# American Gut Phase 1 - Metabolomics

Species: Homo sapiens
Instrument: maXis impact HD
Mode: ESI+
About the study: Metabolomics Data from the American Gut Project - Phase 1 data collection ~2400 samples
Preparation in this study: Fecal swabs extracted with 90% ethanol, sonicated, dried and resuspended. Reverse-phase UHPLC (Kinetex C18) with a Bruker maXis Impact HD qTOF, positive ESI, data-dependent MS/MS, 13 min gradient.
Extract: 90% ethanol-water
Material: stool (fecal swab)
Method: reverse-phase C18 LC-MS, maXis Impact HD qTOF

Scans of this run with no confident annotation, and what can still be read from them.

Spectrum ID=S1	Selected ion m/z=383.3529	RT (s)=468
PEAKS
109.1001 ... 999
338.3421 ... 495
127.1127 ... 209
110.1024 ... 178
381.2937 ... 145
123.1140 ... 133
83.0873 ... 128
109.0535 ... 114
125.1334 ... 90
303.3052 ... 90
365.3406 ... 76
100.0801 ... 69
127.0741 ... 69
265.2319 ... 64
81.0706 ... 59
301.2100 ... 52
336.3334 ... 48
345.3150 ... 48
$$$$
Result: Ion formula C24H47O3+; adduct and structure open. A better scan would help confirm this.

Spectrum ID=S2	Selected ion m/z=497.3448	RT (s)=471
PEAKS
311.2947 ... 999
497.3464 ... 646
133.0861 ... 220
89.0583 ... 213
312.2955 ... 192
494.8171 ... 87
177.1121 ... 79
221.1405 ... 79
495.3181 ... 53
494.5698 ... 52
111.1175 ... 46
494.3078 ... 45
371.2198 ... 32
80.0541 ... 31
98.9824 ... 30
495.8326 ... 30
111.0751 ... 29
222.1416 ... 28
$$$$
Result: Likely formula C26H50O7 ([M+Na]+, ion C26H50NaO7+). This ion alone may not settle the call.
Assigned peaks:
497.3464 C26H50NaO7+ precursor
311.2947 C20H39O2+
111.1175 C8H15+

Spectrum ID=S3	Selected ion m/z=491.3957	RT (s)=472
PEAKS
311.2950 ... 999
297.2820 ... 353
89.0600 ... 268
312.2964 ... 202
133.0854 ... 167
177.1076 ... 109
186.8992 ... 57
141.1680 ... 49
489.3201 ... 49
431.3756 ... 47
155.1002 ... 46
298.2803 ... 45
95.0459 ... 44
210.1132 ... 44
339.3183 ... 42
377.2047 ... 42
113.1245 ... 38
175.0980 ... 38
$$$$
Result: Likely formula C27H54O7 ([M+H]+, ion C27H55O7+). A better scan would help confirm this.
Assigned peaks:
311.2950 C20H39O2+
Possible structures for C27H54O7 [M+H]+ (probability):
CCCCCCCCCCCCCCCCC(=O)OCCOCCOCCOCCOCCO (in silico) (0.15)
other (0.85)

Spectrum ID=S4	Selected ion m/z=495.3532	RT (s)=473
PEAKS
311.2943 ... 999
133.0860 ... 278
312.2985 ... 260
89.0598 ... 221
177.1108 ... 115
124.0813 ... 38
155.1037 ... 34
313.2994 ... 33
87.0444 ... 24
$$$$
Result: Tentative composition C24H52N2O6P+. A better scan would help confirm this.
Assigned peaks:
311.2943 C20H39O2+

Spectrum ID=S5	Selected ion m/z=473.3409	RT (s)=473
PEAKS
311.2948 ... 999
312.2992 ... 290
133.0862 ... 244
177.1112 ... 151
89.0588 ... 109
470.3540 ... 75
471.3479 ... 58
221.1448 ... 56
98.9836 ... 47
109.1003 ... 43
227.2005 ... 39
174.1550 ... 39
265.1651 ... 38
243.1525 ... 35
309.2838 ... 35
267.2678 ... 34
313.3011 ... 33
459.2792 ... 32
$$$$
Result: Tentatively Phylloquinone, CC(=CCC1=C(C)C(=O)c2ccccc2C1=O)CCCC(C)CCCC(C)CCCC(C)C or a related isomer (C31H46O2, [M+Na]+). A better scan would help confirm this.
Assigned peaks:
311.2948 C20H39O2+
109.1003 C8H13+
Possible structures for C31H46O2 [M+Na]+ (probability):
Phylloquinone, CC(=CCC1=C(C)C(=O)c2ccccc2C1=O)CCCC(C)CCCC(C)CCCC(C)C (0.53)
other (0.47)

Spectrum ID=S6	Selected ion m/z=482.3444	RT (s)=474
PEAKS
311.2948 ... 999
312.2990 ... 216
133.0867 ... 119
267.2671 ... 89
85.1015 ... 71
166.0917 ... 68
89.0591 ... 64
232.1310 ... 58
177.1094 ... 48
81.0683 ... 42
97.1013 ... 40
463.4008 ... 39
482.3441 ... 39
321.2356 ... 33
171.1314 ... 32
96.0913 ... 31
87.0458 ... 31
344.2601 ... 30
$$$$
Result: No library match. No confident formula. By mass alone: 89.0591 C4H9O2+, 85.1015 C6H13+.

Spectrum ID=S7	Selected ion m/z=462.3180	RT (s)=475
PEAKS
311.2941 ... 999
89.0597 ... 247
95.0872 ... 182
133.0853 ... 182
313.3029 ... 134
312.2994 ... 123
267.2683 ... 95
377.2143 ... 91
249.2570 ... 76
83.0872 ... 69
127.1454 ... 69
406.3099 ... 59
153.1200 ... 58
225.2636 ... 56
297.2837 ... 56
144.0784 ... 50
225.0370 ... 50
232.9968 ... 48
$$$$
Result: Tentative composition C27H44NO5+. A better scan would help confirm this.
Assigned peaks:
311.2941 C20H39O2+
267.2683 C18H35O+
249.2570 C18H33+
Possible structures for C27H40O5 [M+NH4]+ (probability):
Nummularogenin, CC1CCC2(OC1)OC1CC3C4CCC5CC(O)C(=O)CC5(C)C4CC(=O)C3(C)C1C2C (0.07)
CC1CCC2(OC1)OC1CC3C4CCC5CC(O)CCC5(C)C4C(=O)C(=O)C3(C)C1C2C (0.06)
Kammogenin, CC1CCC2(OC1)OC1CC3C4CC=C5CC(O)C(O)CC5(C)C4CC(=O)C3(C)C1C2C (0.05)
CC1COC2(OC3CC4C5CCC6CC(O)CCC6(C)C5CC(=O)C4(C)C3C2C)C(=O)C1 (0.03)
other (0.79)

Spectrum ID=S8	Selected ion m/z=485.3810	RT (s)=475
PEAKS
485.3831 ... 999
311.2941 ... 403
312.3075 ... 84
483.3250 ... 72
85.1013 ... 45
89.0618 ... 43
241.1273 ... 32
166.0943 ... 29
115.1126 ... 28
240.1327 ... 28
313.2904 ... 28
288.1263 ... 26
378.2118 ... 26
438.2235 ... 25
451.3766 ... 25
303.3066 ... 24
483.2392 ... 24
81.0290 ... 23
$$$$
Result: Tentative composition C28H53O6+. A better scan would help confirm this.
Assigned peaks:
485.3831 C28H53O6+ precursor
311.2941 C20H39O2+
85.1013 C6H13+

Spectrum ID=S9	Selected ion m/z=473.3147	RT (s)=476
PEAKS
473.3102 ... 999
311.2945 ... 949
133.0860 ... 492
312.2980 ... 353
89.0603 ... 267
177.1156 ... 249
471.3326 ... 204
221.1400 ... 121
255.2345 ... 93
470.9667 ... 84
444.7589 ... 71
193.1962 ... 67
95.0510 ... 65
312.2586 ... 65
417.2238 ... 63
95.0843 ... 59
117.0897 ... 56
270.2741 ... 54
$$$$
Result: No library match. No confident formula. By mass alone: 133.0860 C6H13O3+, 89.0603 C4H9O2+. Often a marker: 133.0860 (polyethylene glycol unit), 89.0603 (polyethylene glycol unit); isomers are possible.

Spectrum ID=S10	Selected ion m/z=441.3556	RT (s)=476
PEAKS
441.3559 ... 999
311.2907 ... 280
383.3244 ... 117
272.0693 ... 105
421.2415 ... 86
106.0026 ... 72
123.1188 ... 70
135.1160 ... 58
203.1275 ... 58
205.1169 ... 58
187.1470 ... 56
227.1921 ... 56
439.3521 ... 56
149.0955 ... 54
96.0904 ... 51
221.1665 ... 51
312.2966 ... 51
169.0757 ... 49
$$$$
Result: Tentative composition C26H49O5+. A better scan would help confirm this.

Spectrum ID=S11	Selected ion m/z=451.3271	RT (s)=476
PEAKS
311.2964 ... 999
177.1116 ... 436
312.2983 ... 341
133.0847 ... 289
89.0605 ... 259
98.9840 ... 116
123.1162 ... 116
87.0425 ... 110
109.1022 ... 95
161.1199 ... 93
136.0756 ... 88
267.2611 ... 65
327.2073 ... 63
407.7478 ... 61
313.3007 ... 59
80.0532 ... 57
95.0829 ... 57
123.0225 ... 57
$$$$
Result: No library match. No confident formula. By mass alone: 123.1162 C9H15+, 89.0605 C4H9O2+. Often a marker: 89.0605 (polyethylene glycol unit); isomers are possible.

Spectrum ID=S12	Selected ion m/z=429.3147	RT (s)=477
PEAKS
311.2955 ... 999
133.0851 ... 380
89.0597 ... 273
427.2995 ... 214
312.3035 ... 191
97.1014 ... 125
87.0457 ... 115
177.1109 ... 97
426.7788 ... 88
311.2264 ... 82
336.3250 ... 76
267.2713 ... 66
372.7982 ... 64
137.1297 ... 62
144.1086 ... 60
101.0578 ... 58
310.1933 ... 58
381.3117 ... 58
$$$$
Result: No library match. No confident formula. By mass alone: 97.1014 C7H13+, 89.0597 C4H9O2+. Often a marker: 89.0597 (polyethylene glycol unit); isomers are possible.

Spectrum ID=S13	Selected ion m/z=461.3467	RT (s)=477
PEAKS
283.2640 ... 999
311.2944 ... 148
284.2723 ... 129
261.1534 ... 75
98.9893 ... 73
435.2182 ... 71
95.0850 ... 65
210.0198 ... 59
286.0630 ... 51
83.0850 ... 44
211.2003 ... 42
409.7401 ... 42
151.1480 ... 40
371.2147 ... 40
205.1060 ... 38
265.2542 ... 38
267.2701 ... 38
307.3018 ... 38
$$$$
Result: Tentative composition C25H49O7+. A better scan would help confirm this.
Assigned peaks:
311.2944 C20H39O2+
283.2640 C18H35O2+
151.1480 C11H19+
95.0850 C7H11+
83.0850 C6H11+
Possible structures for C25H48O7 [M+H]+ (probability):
CCCCCCCCCCCCCCCC(=O)OCCOCCOCCOCC(=O)OC (0.05)
CCCCCCCCCCCCCCCC(=O)OCCOCCOCCOCCC(=O)O (0.05)
other (0.90)

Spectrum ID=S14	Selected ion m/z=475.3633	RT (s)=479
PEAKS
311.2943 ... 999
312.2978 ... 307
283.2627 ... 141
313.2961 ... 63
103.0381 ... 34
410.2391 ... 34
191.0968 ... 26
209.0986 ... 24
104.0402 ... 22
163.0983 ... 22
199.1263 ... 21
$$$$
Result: Tentative composition C26H51O7+. A better scan would help confirm this.
Assigned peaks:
311.2943 C20H39O2+
283.2627 C18H35O2+

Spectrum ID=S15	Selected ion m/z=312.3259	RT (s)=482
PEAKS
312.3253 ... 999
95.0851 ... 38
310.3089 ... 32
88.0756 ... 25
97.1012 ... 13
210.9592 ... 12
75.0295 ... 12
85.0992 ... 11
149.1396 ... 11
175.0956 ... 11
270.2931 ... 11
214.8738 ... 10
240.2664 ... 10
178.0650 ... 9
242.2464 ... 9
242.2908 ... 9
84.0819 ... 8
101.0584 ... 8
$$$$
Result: Likely formula C20H41NO ([M+H]+, ion C20H42NO+).
